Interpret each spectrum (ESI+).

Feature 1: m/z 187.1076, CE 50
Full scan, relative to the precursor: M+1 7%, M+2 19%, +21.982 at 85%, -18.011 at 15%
TOP (> 60 %): [70.0652 [C4H8N+]]
HIGH (25–60 %): [84.0806 [C5H10N+]]
MID (5–25 %): [58.2961 76.3668 78.4001 144.4696]
Assignment: C8H15N2O3+; most likely C8H14N2O3 as [M+H]+. No structure assigned. Retention 1045 s.
Chance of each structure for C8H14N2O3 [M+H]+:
- 0.23 Alanyl-proline, CC(N)C(=O)N1CCCC1C(=O)O
- 0.03 H-pro-ala-oh, CC(NC(=O)C1CCCN1)C(=O)O
- 0.74 something else

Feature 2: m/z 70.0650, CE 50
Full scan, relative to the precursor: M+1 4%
TOP (> 60 %): [70.0650 [C4H8N+ (precursor)]]
LOW (≤ 5 %): [41.0384 [C3H5+] 43.0542 [C3H7+] 68.0493]
Assignment: Ion formula C4H8N+; adduct and structure open. Retention 1043 s.

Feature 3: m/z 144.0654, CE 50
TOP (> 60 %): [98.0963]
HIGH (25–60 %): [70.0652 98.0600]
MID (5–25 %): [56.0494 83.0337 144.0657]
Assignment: Mass differences fit CH2O2 to 98.0600, C2H2O3 to 70.0652. Small ions: 98.0600 C5H8NO+, 70.0652 C4H8N+, 56.0494 C3H6N+. The spectrum may be mixed. Retention 1043 s.

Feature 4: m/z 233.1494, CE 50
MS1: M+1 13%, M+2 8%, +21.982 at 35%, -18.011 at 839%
TOP (> 60 %): [74.0599 [C3H8NO+] 228.4176]
HIGH (25–60 %): [86.0964 [C5H12N+]]
MID (5–25 %): [82.6637 101.5833 143.5357 192.7948 214.4984]
Assignment: Ion formula C10H21N2O4+; adduct and structure open. Likely class: Carboxylic acids and derivatives. Retention 1043 s.

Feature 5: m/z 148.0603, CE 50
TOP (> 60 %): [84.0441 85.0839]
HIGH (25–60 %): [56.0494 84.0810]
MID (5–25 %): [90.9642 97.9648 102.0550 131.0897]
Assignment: Ion formula C5H10NO4+; adduct and structure open. The spectrum may be mixed. Retention 1044 s.

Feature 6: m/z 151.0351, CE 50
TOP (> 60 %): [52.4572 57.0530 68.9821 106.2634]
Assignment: Probably not a sample metabolite as such: magnesium adduct ion, MgC5H7N2O2+. This scan alone may not settle the call. The spectrum may be mixed. Retention 1045 s.

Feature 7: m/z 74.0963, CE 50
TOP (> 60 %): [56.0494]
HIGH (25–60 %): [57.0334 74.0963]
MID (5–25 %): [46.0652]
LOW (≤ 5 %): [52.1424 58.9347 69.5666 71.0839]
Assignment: Ion formula probably C4H12N+. The spectrum may be mixed. Retention 1043 s.

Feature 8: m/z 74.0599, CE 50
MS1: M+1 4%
TOP (> 60 %): [56.0494 [C3H6N+] 74.0599 [C3H8NO+ (precursor)]]
HIGH (25–60 %): [57.0335 [C3H5O+]]
MID (5–25 %): [46.0651 [C2H8N+]]
LOW (≤ 5 %): [61.0002 67.5717]
Assignment: C3H8NO+; most likely C3H7NO as [M+H]+. No structure assigned. Retention 1045 s.
Chance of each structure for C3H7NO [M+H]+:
- 0.39 Aminoacetone, CC(=O)CN
- 0.09 Propanamide, CCC(N)=O
- 0.03 2-aminoprop-2-en-1-ol, C=C(N)CO
- 0.49 something else

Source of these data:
Species: Escherichia coli
Instrument: Thermo Orbitrap Exploris 240
Run details: dose: 4x MIC; time: 0 h; material: culture supernatant; strain: clinical isolate
Dataset: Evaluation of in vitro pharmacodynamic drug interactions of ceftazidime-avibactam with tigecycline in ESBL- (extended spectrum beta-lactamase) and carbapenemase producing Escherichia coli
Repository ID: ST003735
